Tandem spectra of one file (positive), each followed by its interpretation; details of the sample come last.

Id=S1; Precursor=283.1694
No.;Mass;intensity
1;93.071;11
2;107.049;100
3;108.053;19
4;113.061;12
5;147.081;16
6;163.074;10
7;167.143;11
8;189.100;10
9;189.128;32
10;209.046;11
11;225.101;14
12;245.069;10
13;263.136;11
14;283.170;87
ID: Ion formula probably C19H23O2+. (p = 0.59). Eluted at 4.4 min.
Peak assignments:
- 93.071: C7H9+
- 107.049: C7H7O+
- 113.061: C6H9O2+
- 147.081: C10H11O+
- 163.074: C10H11O2+
- 167.143: C11H19O+
- 189.128: C13H17O+ (loss of C6H6O)
- 283.170: precursor

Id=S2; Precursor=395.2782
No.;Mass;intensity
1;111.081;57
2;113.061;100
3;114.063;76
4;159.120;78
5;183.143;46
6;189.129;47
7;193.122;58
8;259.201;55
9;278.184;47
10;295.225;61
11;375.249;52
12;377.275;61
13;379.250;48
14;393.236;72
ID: Ion formula probably C23H39O5+. A better scan would help confirm this. Some main peaks are unassigned, so the spectrum may be mixed. Eluted at 4.6 min.

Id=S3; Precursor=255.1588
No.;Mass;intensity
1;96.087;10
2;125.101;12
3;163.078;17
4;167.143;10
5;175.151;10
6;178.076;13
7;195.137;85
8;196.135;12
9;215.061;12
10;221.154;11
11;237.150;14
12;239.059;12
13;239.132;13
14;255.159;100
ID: Ion formula probably C14H23O4+. Eluted at 4.5 min.

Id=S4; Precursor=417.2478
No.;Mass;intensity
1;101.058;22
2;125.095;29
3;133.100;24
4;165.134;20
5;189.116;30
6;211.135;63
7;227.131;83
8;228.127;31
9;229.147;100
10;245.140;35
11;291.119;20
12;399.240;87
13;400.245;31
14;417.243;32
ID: Ion formula probably C21H37O8+. A better scan would help confirm this. Some main peaks are unassigned, so the spectrum may be mixed. Eluted at 4.6 min.

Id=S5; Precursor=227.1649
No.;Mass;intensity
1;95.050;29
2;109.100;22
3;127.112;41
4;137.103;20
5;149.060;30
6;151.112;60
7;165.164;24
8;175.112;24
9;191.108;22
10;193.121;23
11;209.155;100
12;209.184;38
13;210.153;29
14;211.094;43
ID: Ion formula probably C13H23O3+. Eluted at 4.4 min.

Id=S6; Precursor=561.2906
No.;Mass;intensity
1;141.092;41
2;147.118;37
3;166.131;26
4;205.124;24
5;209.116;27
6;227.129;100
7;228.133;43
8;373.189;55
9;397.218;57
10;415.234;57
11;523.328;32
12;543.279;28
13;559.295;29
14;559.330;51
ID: Precursor loses H2O to 543.279, C6H10O4 to 415.234. Eluted at 4.7 min.

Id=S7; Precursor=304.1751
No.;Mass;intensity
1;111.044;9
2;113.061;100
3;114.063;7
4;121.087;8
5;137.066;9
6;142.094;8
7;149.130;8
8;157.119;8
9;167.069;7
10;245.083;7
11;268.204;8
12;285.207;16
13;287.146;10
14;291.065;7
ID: Ion formula probably C14H26NO6+. (p = 0.56). Eluted at 4.6 min.
Peak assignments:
- 111.044: C6H7O2+
- 113.061: C6H9O2+
- 121.087: C5H13O3+
- 167.069: C9H11O3+
- 287.146: C14H23O6+ (loss of NH3)

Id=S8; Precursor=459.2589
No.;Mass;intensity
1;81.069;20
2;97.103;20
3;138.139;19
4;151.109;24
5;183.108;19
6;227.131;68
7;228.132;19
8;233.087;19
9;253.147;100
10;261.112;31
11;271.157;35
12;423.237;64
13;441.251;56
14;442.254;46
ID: Tentative formulas, best first: C24H35N4O5+ (score 0.35, explains 92%). Precursor loses H2O to 441.251, 2 H2O to 423.237. Small ions: 97.103 C7H13+. Eluted at 4.7 min.

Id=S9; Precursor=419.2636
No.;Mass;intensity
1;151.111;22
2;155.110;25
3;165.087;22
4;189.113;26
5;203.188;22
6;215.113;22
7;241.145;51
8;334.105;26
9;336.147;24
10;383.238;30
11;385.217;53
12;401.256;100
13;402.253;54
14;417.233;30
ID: Precursor loses H2O to 401.256. Eluted at 4.4 min.

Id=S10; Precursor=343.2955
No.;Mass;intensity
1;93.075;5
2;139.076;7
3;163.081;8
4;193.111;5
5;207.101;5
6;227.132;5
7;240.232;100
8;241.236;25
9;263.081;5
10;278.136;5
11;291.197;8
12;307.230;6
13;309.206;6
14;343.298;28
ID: Ion formula probably C19H39N2O3+. Likely class: Carboxylic acids and derivatives. (p = 0.90). Eluted at 4.6 min.
Peak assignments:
- 139.076: C8H11O2+
- 240.232: C15H30NO+
- 343.298: precursor

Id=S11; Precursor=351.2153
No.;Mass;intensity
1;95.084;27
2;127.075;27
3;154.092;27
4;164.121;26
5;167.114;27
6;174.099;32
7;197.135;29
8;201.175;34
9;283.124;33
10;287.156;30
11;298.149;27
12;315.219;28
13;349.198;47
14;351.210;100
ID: Ion formula probably C18H32NaO5+. This ion alone may not settle the call. Eluted at 4.4 min.

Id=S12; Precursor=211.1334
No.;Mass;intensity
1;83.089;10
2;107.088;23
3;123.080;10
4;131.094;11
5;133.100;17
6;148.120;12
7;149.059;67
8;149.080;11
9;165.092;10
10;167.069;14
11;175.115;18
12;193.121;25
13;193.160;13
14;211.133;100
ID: Ion formula C12H19O3+; adduct and structure open. Eluted at 4.4 min.

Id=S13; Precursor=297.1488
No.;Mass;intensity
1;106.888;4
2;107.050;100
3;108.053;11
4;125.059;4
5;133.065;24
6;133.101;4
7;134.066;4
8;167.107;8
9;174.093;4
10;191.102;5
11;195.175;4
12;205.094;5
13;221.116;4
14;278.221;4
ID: C19H21O3+; most likely C19H20O3 as [M+H]+. No structure assigned. (p = 0.82). Eluted at 4.4 min.
Peak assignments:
- 107.050: C7H7O+
- 125.059: C7H9O2+
- 133.065: C9H9O+
- 133.101: C10H13+
- 167.107: C10H15O2+
- 221.116: C13H17O3+ (loss of C6H4)

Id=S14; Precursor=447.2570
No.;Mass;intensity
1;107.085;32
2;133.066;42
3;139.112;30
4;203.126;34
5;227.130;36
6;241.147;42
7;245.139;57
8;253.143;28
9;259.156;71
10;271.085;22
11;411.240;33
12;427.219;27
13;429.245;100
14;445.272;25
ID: Ion formula probably C22H39O9+. Eluted at 4.5 min.
Peak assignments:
- 107.085: C8H11+
- 133.066: C9H9O+
- 139.112: C9H15O+
- 203.126: C10H19O4+
- 227.130: C12H19O4+
- 245.139: C12H21O5+
- 253.143: C14H21O4+
- 259.156: C13H23O5+
- 411.240: C22H35O7+ (loss of 2 H2O)
- 429.245: C22H37O8+ (loss of H2O)

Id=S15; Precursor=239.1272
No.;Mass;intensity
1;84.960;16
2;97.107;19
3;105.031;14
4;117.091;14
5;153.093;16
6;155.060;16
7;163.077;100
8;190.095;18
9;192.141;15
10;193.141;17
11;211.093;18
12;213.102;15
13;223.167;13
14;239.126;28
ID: Ion formula probably C13H19O4+. A better scan would help confirm this. Some main peaks are unassigned, so the spectrum may be mixed. Eluted at 4.7 min.

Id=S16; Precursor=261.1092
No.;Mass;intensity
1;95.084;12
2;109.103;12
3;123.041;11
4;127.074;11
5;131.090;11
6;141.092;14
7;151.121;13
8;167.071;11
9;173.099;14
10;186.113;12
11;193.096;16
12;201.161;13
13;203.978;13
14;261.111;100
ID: Ion formula probably C13H18NaO4+. This ion alone may not settle the call. Eluted at 4.8 min.

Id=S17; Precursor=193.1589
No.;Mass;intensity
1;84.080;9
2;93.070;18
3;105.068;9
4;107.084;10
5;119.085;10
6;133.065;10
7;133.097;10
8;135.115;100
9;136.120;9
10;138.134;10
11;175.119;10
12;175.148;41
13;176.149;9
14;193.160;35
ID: Ion formula C13H21O+; adduct and structure open. A better scan would help confirm this. (p = 0.97). Eluted at 4.7 min.
Peak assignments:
- 93.070: C7H9+
- 105.068: C8H9+ (loss of C5H12O)
- 107.084: C8H11+ (loss of C5H10O)
- 119.085: C9H11+ (loss of C4H10O)
- 135.115: C10H15+ (loss of C3H6O)
- 175.148: C13H19+ (loss of H2O)
- 193.160: precursor
Candidates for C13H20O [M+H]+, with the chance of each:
- Ionone, CC(=O)C=CC1C(C)=CCCC1(C)C: 0.21
- beta-ionone, CC(=O)C=CC1=C(C)CCCC1(C)C: 0.16
- pseudoionone, CC(=O)C=CC=C(C)CCC=C(C)C: 0.07
- not listed: 0.56

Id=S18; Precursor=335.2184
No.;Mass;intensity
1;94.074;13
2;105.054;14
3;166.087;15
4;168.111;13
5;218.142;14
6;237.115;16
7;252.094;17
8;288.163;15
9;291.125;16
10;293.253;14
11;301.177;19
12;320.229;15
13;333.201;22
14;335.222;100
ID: Ion formula probably C20H31O4+. A better scan would help confirm this. Some main peaks are unassigned, so the spectrum may be mixed. Eluted at 4.7 min.

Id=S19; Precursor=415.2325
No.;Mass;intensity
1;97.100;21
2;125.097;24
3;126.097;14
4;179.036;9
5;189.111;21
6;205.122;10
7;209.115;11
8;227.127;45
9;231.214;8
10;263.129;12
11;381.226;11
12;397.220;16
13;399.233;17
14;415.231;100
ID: Ion formula C21H35O8+; adduct and structure open. This ion alone may not settle the call. Eluted at 4.4 min.

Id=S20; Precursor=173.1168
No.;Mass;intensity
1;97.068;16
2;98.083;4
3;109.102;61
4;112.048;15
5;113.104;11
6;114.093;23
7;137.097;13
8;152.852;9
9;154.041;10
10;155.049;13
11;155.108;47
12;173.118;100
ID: C9H17O3+; most likely C9H16O3 as [M+H]+. No structure assigned. (p = 0.88). Eluted at 4.7 min.
Peak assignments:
- 109.102: C8H13+ (loss of CH2O2 + H2O)
- 137.097: C9H13O+ (loss of 2 H2O)
- 155.108: C9H15O2+ (loss of H2O)
- 173.118: precursor
Candidates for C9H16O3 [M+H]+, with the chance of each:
- 5-[(2S)-1-hydroxypropan-2-yl]-3,4-dimethyloxolan-2-one, CC(CO)C1OC(=O)C(C)C1C: 0.11
- 3-ethyl-4-(2-hydroxybutyl)oxetan-2-one, CCC(O)CC1OC(=O)C1CC: 0.06
- 5-hydroxy-3-pentyloxolan-2-one, CCCCCC1CC(O)OC1=O: 0.05
- CC(O)C1OC2(C)CCCC1O2: 0.04
- not listed: 0.74

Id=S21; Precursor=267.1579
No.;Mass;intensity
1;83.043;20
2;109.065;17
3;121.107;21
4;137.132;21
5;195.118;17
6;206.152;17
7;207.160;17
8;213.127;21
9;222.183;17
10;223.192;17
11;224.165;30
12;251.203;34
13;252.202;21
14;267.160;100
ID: Ion formula probably C15H23O4+. Some main peaks are unassigned, so the spectrum may be mixed. Eluted at 4.6 min.

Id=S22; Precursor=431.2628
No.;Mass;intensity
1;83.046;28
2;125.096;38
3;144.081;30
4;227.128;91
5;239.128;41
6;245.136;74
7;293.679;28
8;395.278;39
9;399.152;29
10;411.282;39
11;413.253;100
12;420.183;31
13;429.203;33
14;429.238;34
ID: Tentative formulas, best first: C23H35N4O4+ (score 0.09, explains 50%). Precursor loses H2O to 413.253. Eluted at 4.8 min.

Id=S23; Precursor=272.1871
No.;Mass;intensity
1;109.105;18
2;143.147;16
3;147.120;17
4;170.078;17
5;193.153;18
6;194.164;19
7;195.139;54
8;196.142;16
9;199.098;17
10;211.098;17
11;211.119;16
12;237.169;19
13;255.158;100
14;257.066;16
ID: Ion formula probably C14H26NO4+. A better scan would help confirm this. (p = 0.80). Eluted at 4.5 min.
Peak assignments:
- 195.139: C12H19O2+ (loss of C2H7NO2)
- 199.098: C10H15O4+ (loss of C4H11N)
- 255.158: C14H23O4+ (loss of NH3)

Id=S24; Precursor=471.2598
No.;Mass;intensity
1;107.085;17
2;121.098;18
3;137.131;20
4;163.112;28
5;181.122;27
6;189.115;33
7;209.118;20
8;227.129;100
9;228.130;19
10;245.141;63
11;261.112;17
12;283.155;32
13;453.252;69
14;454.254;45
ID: Precursor loses H2O to 453.252. Eluted at 4.7 min.

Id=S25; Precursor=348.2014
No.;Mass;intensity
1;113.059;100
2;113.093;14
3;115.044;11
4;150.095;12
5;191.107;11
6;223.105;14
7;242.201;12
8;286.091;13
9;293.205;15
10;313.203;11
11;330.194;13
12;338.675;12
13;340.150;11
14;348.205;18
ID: Ion formula probably C16H30NO7+. Eluted at 4.6 min.

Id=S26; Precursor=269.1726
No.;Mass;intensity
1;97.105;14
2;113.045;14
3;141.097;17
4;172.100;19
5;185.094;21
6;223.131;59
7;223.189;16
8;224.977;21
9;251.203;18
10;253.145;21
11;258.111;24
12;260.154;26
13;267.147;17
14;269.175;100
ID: Precursor loses C2H6O to 223.131. Eluted at 4.7 min.

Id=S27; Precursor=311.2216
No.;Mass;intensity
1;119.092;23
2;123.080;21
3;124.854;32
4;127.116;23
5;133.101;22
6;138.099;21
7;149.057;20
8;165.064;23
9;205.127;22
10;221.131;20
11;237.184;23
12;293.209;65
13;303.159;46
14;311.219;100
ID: Ion formula probably C18H31O4+. A better scan would help confirm this. Some main peaks are unassigned, so the spectrum may be mixed. Eluted at 4.4 min.

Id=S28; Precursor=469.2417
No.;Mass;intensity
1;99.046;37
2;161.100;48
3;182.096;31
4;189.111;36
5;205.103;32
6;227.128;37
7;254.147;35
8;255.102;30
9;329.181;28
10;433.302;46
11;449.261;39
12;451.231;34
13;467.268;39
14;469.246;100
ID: Ion formula probably C22H38NaO9+. This ion alone may not settle the call. (p = 0.78). Eluted at 4.5 min.
Peak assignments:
- 189.111: C9H17O4+
- 205.103: C16H13+
- 227.128: C12H19O4+
- 329.181: C13H29O9+
- 451.231: C22H36NaO8+ (loss of H2O)
- 469.246: precursor

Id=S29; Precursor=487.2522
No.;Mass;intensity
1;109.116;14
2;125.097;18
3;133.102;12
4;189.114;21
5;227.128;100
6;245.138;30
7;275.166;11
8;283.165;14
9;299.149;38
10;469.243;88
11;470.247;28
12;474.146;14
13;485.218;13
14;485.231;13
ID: Precursor loses H2O to 469.243. Eluted at 4.6 min.

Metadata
Mass spectrometer: maXis
Study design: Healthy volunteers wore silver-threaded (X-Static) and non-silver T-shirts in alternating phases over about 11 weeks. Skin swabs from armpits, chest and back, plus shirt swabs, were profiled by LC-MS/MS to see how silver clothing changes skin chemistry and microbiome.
Run type: blank
Method: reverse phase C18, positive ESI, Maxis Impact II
Dataset: Lululemon clothes study
Accession: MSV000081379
